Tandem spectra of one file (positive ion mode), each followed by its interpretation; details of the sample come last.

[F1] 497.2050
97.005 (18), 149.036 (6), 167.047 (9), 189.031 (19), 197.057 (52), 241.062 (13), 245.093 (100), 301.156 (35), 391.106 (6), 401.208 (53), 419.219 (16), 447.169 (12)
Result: Fragment formulas: 401.208 C20H34O6P+, 245.093 C11H18O4P+. Ion formula probably C21H39O9P2+. (p = 0.51). RT = 4.2 min

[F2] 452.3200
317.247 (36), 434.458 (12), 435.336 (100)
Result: Composition C22H46NO8+; not identified further. A better scan would help confirm this. Much of the strong signal is not assigned to this ion. RT = 5.1 min

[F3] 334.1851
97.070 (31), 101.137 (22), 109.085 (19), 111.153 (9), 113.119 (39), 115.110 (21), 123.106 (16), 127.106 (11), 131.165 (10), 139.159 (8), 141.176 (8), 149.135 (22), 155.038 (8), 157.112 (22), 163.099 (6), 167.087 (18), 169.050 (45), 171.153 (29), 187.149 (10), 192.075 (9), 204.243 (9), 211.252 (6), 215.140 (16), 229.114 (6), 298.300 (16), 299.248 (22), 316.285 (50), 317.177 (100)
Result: Composition C15H28NO7+; not identified further. A better scan would help confirm this. Much of the strong signal is not assigned to this ion. RT = 4.3 min

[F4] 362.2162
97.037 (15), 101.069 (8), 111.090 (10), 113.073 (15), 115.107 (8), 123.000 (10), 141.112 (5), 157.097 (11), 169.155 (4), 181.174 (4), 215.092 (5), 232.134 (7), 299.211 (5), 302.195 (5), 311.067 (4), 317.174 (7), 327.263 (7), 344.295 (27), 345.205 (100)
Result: Composition C17H32NO7+; not identified further. A better scan would help confirm this. Much of the strong signal is not assigned to this ion. RT = 4.9 min

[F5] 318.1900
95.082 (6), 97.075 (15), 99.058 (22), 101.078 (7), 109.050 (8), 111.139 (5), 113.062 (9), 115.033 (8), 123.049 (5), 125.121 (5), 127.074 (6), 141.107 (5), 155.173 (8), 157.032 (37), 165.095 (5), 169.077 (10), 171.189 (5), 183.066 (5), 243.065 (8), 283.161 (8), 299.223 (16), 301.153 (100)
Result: Composition C15H28NO6+; not identified further. A better scan would help confirm this. RT = 5.0 min

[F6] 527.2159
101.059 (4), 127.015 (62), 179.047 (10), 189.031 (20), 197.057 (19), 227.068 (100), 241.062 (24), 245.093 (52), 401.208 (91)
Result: Peaks explained: 401.208 C20H34O6P+, 245.093 C11H18O4P+, 227.068 C7H16O6P+, 127.015 C2H8O4P+. Ion C22H41O10P2+, likely [M+H]+ of C22H40O10P2; structure open. (p = 0.81). RT = 4.5 min.
Candidates for C22H40O10P2 [M+H]+, with the chance of each: COP(=O)(OC)OCC(CO)(CO)COP(=O)(OC)Oc1ccc(C(C)(C)C)cc1C(C)(C)C (in silico), p=0.14 | other, p=0.86

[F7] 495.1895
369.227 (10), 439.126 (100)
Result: Neutral losses: C4H8 to 439.126. Candidate ion formulas, none certain: C22H31N4O7S+ 0.13. RT = 4.5 min

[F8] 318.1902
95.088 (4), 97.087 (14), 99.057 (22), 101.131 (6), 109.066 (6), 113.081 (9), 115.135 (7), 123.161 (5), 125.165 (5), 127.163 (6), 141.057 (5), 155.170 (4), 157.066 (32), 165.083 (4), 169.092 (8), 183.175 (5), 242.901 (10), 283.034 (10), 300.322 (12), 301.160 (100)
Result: Composition C15H28NO6+; not identified further. A better scan would help confirm this. RT = 4.2 min

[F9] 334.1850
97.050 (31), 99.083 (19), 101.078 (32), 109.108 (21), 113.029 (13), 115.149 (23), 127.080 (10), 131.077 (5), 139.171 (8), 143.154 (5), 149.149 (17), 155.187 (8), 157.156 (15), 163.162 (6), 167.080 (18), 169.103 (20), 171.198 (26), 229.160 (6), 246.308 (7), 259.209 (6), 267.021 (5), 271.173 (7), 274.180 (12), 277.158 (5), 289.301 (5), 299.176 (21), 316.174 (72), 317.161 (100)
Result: Neutral losses: H2O to 316.174. Composition C15H28NO7+; not identified further. A better scan would help confirm this. RT = 5.0 min

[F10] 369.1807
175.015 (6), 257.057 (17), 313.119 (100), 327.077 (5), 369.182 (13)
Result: Neutral losses: C4H8 to 313.119. Ion formula probably C21H25N2O4+. A better scan would help confirm this. RT = 4.9 min

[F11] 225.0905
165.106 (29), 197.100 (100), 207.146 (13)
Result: Composition C15H13O2+; not identified further. A better scan would help confirm this. RT = 4.4 min

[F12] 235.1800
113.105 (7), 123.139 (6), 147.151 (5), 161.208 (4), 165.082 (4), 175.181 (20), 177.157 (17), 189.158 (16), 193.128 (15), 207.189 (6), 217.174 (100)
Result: Ion formula probably C14H23N2O+. Much of the strong signal is not assigned to this ion. RT = 4.3 min

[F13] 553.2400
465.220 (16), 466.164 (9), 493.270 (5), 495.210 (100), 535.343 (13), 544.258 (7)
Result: Ion formula probably C29H38NaO9+. A better scan would help confirm this. Much of the strong signal is not assigned to this ion. RT = 4.5 min

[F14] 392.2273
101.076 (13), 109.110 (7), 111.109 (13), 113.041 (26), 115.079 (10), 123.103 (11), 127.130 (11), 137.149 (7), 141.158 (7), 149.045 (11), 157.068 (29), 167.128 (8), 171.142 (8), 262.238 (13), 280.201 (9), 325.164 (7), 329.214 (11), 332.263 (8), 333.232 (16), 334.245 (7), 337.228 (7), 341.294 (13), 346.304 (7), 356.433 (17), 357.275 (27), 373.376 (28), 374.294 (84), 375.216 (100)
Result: Ion formula probably C18H34NO8+. A better scan would help confirm this. Much of the strong signal is not assigned to this ion. RT = 4.9 min

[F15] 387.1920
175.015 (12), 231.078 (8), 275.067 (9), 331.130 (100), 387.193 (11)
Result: Neutral losses: C4H8 to 331.130. Candidate ion formulas, none certain: C19H32O6P+ 0.55; C24H28NaO3+ 0.09. Assuming C19H32O6P+: fragments: 331.130 C15H24O6P+, 175.015 C6H8O4P+. RT = 4.1 min

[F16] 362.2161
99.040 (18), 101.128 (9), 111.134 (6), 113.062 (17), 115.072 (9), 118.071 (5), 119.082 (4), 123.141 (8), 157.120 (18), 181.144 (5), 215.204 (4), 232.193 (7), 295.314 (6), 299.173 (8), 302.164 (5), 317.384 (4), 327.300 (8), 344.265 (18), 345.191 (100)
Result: Composition C17H32NO7+; not identified further. A better scan would help confirm this. (p = 0.95). RT = 4.2 min.
Candidates for C17H28O7 [M+NH4]+, with the chance of each: [6-oxo-6-(2-prop-2-enoyloxyethoxy)hexyl] 6-hydroxyhexanoate, C=CC(=O)OCCOC(=O)CCCCCOC(=O)CCCCCO, p=0.10 | C=CC(=O)OCCCOC(C1COC(C)(C)O1)C1COC(C)(C)O1, p=0.04 | other, p=0.86

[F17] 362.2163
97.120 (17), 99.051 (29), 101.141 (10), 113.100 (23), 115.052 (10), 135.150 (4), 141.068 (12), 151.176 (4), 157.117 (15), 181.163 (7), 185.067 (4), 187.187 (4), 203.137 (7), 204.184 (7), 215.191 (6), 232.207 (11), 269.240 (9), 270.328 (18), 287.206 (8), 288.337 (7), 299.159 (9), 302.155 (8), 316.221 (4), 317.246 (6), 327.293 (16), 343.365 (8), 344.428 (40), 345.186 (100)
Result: Composition C17H32NO7+; not identified further. A better scan would help confirm this. RT = 5.3 min

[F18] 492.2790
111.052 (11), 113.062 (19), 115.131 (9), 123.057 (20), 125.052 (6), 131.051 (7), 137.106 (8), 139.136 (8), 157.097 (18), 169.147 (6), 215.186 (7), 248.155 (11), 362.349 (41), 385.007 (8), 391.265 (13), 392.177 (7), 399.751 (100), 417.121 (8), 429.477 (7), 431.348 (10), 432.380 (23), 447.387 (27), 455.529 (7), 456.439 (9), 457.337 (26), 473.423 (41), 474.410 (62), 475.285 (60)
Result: Composition C23H42NO10+; not identified further. A better scan would help confirm this. Much of the strong signal is not assigned to this ion. RT = 4.9 min

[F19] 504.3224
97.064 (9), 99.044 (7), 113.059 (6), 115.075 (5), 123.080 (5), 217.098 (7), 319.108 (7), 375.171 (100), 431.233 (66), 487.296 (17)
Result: Neutral losses: NH3 to 487.296. Fragment formulas: 487.296 C29H44O4P+, 431.233 C25H36O4P+, 375.171 C21H28O4P+, 97.064 C6H9O+. Ion formula probably C29H47NO4P+. (p = 0.59). RT = 5.0 min.
Candidates for C29H43O4P [M+NH4]+, with the chance of each: CC(C)(C)c1cc2c(c(C(C)(C)C)c1)OP(=O)(O)Oc1c(cc(C(C)(C)C)cc1C(C)(C)C)C2, p=0.47 | other, p=0.53

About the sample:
Instrument: LTQ Velos ETD
Method: LC-MS/MS lipidomics, positive mode
Run type: pooled QC
Project: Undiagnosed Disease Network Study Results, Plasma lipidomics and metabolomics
